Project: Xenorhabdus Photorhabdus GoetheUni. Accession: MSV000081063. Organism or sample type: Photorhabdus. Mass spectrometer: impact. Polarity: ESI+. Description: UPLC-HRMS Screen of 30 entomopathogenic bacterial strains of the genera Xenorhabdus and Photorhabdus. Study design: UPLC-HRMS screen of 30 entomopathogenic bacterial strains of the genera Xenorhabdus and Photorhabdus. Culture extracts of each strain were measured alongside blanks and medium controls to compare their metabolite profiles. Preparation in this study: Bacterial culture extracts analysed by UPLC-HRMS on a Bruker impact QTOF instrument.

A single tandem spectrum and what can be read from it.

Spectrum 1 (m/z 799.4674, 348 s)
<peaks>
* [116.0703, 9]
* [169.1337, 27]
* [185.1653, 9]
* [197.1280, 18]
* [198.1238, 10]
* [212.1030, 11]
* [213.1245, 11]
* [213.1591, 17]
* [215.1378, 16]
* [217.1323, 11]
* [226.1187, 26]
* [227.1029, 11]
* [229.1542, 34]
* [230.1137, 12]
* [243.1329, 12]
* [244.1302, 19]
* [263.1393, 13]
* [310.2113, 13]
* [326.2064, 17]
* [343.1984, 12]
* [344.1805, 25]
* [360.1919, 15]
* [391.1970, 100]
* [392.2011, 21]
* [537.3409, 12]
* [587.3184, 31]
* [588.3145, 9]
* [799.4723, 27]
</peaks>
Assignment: Small ions: 169.1337 C9H17N2O+, 116.0703 C5H10NO2+. No confident formula. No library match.
